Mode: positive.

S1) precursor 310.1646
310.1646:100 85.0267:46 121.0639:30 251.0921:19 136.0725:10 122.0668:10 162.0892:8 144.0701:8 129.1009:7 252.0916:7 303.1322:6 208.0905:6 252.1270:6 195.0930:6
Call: Mass differences fit C3H9N to 251.0921. Eluted at 3.6 min.

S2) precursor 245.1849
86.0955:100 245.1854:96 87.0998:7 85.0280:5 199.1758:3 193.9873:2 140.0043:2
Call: Ion C12H25N2O3+, likely [M+H]+ of C12H24N2O3; structure open. Class: Carboxylic acids and derivatives. This scan alone may not settle the call. Eluted at 3.7 min.
Chance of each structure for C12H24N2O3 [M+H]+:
  Isoleucylisoleucine, CCC(C)C(N)C(=O)NC(C(=O)O)C(C)CC 0.05
  Leucylleucine, CC(C)CC(N)C(=O)NC(CC(C)C)C(=O)O 0.05
  H-Leu-Ile-OH, CCC(C)C(NC(=O)C(N)CC(C)C)C(=O)O 0.04
  H-Ile-Leu-OH, CCC(C)C(N)C(=O)NC(CC(C)C)C(=O)O 0.04
  not listed 0.82
Annotated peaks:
  245.1854: C12H25N2O3+ (precursor)
  86.0955: C5H12N+
  85.0280: C4H5O2+

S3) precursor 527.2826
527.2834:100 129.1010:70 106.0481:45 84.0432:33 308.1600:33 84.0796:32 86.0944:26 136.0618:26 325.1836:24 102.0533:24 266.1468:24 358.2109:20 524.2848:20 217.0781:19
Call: Low-mass fragments fit 106.0481 C3H8NO3+, 102.0533 C4H8NO2+, 86.0944 C5H12N+, 84.0796 C5H10N+. Often a marker: 86.0944 (leucine or isoleucine immonium), 84.0796 (lysine or pipecolate immonium); isomers are possible. Eluted at 3.6 min.

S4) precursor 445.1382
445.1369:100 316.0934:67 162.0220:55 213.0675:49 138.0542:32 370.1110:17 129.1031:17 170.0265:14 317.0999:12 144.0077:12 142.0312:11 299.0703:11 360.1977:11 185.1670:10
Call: Mass differences fit C5H7NO3 to 316.0934. Eluted at 3.4 min.

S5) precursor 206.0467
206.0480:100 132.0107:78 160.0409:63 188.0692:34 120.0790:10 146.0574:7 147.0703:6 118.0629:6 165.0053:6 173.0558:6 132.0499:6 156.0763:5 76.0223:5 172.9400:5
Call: Ion C7H12NO4S+, likely [M+H]+ of C7H11NO4S; structure open. Class: Carboxylic acids and derivatives. Eluted at 3.4 min.
Chance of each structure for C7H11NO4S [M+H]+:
  2-ethoxycarbonyl-1,3-thiazolidine-4-carboxylic acid, CCOC(=O)C1NC(C(=O)O)CS1 0.18
  CC(C(=O)O)C1NC(C(=O)O)CS1 (in silico) 0.09
  not listed 0.73
Annotated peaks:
  206.0480: C7H12NO4S+ (precursor)
  160.0409: C6H10NO2S+ loss of CH2O2
  132.0107: C4H6NO2S+ loss of C3H6O2
  76.0223: C2H6NS+

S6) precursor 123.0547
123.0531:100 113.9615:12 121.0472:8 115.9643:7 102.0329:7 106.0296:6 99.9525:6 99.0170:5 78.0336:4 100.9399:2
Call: Ion formula probably C6H7N2O+. Eluted at 3.6 min.

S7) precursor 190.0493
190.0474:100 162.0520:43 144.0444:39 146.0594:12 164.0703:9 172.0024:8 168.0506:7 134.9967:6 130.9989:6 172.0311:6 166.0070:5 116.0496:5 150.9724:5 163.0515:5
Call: Ion C10H8NO3+, likely [M+H]+ of C10H7NO3; structure open. Eluted at 3.4 min.

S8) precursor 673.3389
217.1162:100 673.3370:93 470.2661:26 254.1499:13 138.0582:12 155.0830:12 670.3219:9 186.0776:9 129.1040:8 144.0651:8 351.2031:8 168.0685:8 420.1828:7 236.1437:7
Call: Ion C29H49N6O12+, likely [M+H]+ of C29H48N6O12; structure open. Class: Polypeptides. This scan alone may not settle the call. Eluted at 3.5 min.
Chance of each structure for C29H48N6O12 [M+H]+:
  CC(=O)NC1C(OC(C)C(NC(=O)C2CCCN2C(=O)C(NC(=O)C2CCCN2C(=O)CN)C(C)C)C(=O)O)OC(CO)C(O)C1O (in silico) 0.12
  not listed 0.88
Annotated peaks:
  673.3370: C29H49N6O12+ (precursor)
  236.1437: C17H18N+
  144.0651: C6H10NO3+

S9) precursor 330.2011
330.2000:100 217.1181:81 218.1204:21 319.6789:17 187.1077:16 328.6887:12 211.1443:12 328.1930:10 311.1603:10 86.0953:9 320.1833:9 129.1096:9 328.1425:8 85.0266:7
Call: Low-mass fragments fit 86.0953 C5H12N+. Candidate ion formulas, none certain: C15H28N3O5+, score 0.38. Eluted at 3.4 min.

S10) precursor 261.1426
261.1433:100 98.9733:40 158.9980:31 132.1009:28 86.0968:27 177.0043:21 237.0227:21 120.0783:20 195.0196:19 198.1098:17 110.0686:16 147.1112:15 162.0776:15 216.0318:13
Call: Ion formula C11H21N2O5+; adduct and structure open. This scan alone may not settle the call. Eluted at 3.3 min.

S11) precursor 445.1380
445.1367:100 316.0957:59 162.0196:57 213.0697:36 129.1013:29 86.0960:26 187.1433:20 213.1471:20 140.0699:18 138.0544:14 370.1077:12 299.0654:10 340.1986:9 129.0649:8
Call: Mass differences fit C5H7NO3 to 316.0957. Low-mass fragments fit 86.0960 C5H12N+. Often a marker: 86.0960 (leucine or isoleucine immonium); isomers are possible. Candidate ion formulas, none certain: C25H21N2O6+, score 0.09. Eluted at 3.5 min.

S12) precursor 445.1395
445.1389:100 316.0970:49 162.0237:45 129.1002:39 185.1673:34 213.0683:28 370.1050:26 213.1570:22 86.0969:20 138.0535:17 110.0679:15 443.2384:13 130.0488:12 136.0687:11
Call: Mass differences fit C2H5NO2 to 370.1050, C5H7NO3 to 316.0970. Low-mass fragments fit 86.0969 C5H12N+. Often a marker: 86.0969 (leucine or isoleucine immonium); isomers are possible. Eluted at 3.5 min.

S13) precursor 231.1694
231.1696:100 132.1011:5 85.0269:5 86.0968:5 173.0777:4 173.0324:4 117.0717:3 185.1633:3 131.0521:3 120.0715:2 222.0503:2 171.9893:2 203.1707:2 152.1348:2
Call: Ion formula probably C11H23N2O3+. Eluted at 3.3 min.

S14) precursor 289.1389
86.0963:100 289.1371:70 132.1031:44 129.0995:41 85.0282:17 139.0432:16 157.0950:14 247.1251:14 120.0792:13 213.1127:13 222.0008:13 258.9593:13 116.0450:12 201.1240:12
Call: Ion formula probably C12H21N2O6+. This scan alone may not settle the call. Eluted at 3.7 min.

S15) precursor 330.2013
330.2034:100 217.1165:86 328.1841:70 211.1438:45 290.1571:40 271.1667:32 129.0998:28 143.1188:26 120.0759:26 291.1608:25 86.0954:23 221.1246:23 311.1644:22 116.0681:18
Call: Low-mass fragments fit 86.0954 C5H12N+. Often a marker: 86.0954 (leucine or isoleucine immonium); isomers are possible. Eluted at 3.3 min.

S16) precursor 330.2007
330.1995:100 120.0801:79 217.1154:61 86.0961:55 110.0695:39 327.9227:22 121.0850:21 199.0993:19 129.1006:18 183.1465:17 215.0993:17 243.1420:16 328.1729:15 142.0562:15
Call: Low-mass fragments fit 120.0801 C8H10N+, 86.0961 C5H12N+. Often a marker: 120.0801 (phenylalanine immonium), 86.0961 (leucine or isoleucine immonium); isomers are possible. Candidate ion formulas, none certain: C15H28N3O5+, score 0.15. Eluted at 3.4 min.

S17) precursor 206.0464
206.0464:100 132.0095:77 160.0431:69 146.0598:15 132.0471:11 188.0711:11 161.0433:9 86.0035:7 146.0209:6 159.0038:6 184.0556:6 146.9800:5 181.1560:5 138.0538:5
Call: Ion C7H12NO4S+, likely [M+H]+ of C7H11NO4S; structure open. Eluted at 3.4 min.

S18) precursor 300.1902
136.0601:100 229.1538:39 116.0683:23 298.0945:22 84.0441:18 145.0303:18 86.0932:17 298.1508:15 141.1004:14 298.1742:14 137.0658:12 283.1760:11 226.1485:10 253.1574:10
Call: Low-mass fragments fit 84.0441 C4H6NO+. Often a marker: 84.0441 (glutamate or glutamine fragment); isomers are possible. Candidate ion formulas, none certain: C14H26N3O4+, score 0.09. Eluted at 3.5 min.

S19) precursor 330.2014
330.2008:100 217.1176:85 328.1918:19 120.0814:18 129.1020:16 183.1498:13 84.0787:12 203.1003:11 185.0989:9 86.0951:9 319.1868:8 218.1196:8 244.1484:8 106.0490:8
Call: Low-mass fragments fit 106.0490 C3H8NO3+, 86.0951 C5H12N+. Candidate ion formulas, none certain: C15H28N3O5+, score 0.08. Eluted at 3.4 min.

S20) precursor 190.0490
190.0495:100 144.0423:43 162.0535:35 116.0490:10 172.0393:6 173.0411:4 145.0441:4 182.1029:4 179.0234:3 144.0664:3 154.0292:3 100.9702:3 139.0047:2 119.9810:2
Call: Ion C10H8NO3+, likely [M+H]+ of C10H7NO3; structure open. Class: Quinolines and derivatives. This scan alone may not settle the call. Eluted at 3.4 min.
Annotated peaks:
  190.0495: C10H8NO3+ (precursor)
  172.0393: C10H6NO2+ loss of H2O
  162.0535: C9H8NO2+ loss of CO
  144.0423: C9H6NO+ loss of CH2O2
  116.0490: C8H6N+ loss of C2H2O3

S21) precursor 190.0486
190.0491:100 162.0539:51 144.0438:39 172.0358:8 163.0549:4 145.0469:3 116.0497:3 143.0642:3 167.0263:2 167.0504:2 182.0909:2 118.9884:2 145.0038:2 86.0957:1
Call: Ion C10H8NO3+, likely [M+H]+ of C10H7NO3; structure open. Class: Quinolines and derivatives. This scan alone may not settle the call. Eluted at 3.4 min.
Annotated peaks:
  190.0491: C10H8NO3+ (precursor)
  162.0539: C9H8NO2+ loss of CO
  144.0438: C9H6NO+ loss of CH2O2
  116.0497: C8H6N+ loss of C2H2O3

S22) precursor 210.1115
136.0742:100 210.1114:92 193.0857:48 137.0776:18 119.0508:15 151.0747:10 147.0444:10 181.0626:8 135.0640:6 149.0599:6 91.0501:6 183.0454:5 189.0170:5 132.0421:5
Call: Likely Tyrosine ethyl ester, CCOC(=O)C(N)Cc1ccc(O)cc1 (C11H15NO3, [M+H]+). Class: Carboxylic acids and derivatives. Eluted at 3.4 min.
Chance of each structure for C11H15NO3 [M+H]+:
  Tyrosine ethyl ester, CCOC(=O)C(N)Cc1ccc(O)cc1 0.77
  not listed 0.23
Annotated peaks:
  210.1114: C11H16NO3+ (precursor)
  193.0857: C11H13O3+ loss of NH3
  151.0747: C9H11O2+ loss of C2H5NO
  149.0599: C9H9O2+ loss of C2H7NO
  147.0444: C9H7O2+ loss of C2H9NO
  136.0742: C8H10NO+ tyrosine immonium
  132.0421: C8H6NO+ loss of C3H10O2

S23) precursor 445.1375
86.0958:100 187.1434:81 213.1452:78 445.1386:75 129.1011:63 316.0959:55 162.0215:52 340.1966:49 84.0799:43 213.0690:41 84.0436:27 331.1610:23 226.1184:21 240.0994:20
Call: Mass differences fit C5H7NO3 to 316.0959. Low-mass fragments fit 86.0958 C5H12N+, 84.0799 C5H10N+. Often a marker: 86.0958 (leucine or isoleucine immonium), 84.0799 (lysine or pipecolate immonium); isomers are possible. Eluted at 3.5 min.

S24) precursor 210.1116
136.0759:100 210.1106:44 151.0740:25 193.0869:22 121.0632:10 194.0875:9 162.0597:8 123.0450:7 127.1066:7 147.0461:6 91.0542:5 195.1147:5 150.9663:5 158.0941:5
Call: Ion C11H16NO3+, likely [M+H]+ of C11H15NO3; structure open. This scan alone may not settle the call. Eluted at 3.4 min.
Chance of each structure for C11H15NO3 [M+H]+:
  Tyrosine ethyl ester, CCOC(=O)C(N)Cc1ccc(O)cc1 0.32
  not listed 0.68
Annotated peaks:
  210.1106: C11H16NO3+ (precursor)
  151.0740: C9H11O2+ loss of C2H5NO
  136.0759: C8H10NO+ loss of C3H6O2
  121.0632: C8H9O+ loss of C3H7NO2
  91.0542: C7H7+

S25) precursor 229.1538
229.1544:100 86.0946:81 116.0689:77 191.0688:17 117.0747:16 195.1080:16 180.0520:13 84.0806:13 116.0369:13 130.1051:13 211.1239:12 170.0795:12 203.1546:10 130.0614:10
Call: Ion C11H21N2O3+, likely [M+H]+ of C11H20N2O3; structure open. Class: Carboxylic acids and derivatives. Eluted at 3.4 min.
Chance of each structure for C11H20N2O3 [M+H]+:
  Leucylproline, CC(C)CC(N)C(=O)N1CCCC1C(=O)O 0.16
  H-Ile-Pro-OH, CCC(C)C(N)C(=O)N1CCCC1C(=O)O 0.13
  not listed 0.71
Annotated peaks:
  229.1544: C11H21N2O3+ (precursor)
  170.0795: C8H12NO3+ loss of C3H9N
  116.0689: C5H10NO2+
  86.0946: C5H12N+
  84.0806: C5H10N+

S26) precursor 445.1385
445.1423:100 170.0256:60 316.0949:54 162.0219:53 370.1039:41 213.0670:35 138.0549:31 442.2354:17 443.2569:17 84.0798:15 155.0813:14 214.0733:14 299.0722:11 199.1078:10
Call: Mass differences fit C2H5NO2 to 370.1039, C5H7NO3 to 316.0949. Low-mass fragments fit 138.0549 C7H8NO2+, 84.0798 C5H10N+. Often a marker: 84.0798 (lysine or pipecolate immonium); isomers are possible. Candidate ion formulas, none certain: C17H25N4O8S+, score 0.11. Eluted at 3.4 min.

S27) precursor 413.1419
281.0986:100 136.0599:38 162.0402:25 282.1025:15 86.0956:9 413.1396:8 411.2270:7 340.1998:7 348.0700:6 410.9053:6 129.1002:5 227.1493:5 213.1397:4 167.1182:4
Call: [M+H]+ of C15H20N6O8; probably N6-Threonylcarbamoyladenosine, CC(O)C(NC(=O)Nc1ncnc2c1ncn2C1OC(CO)C(O)C1O)C(=O)O or a near isomer. Eluted at 3.6 min.
Chance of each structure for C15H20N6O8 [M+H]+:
  N6-Threonylcarbamoyladenosine, CC(O)C(NC(=O)Nc1ncnc2c1ncn2C1OC(CO)C(O)C1O)C(=O)O 0.38
  CC(O)C(NC(=O)N(c1ncnc2nc[nH]c12)C1OC(CO)C(O)C1O)C(=O)O 0.05
  CC(O)C(NC(=O)Nc1ncnc2nc[nH]c12)C(=O)OC1OC(CO)C(O)C1O 0.03
  not listed 0.54
Annotated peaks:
  413.1396: C15H21N6O8+ (precursor)
  281.0986: C10H13N6O4+
  162.0402: C6H4N5O+
  86.0956: C5H12N+

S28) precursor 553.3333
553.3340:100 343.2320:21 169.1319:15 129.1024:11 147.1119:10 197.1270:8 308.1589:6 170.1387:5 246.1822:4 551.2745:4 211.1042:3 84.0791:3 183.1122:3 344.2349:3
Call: Low-mass fragments fit 129.1024 C6H13N2O+, 84.0791 C5H10N+. Often a marker: 84.0791 (lysine or pipecolate immonium); isomers are possible. Eluted at 3.7 min.

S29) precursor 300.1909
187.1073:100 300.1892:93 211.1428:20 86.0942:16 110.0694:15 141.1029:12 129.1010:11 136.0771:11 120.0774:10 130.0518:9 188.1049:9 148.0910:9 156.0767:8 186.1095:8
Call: Ion C14H26N3O4+, likely [M+H]+ of C14H25N3O4; structure open. Class: Carboxylic acids and derivatives. Eluted at 3.3 min.
Chance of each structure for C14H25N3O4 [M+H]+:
  Ile-Pro-Ala, CCC(C)C(N)C(=O)N1CCCC1C(=O)NC(C)C(=O)O 0.31
  Leu-Pro-Ala, CC(C)CC(N)C(=O)N1CCCC1C(=O)NC(C)C(=O)O 0.23
  not listed 0.46
Annotated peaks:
  300.1892: C14H26N3O4+ (precursor)
  211.1428: C11H19N2O2+ loss of C3H7NO2
  188.1049: C12H14NO+
  187.1073: C8H15N2O3+
  156.0767: C6H10N3O2+
  129.1010: C6H13N2O+
  110.0694: C5H8N3+

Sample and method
Species: Mus musculus
MS platform: Bruker impact HD (Q-TOF)
Study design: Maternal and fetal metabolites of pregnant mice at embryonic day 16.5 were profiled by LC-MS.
Time: embryonic day 16.5
Data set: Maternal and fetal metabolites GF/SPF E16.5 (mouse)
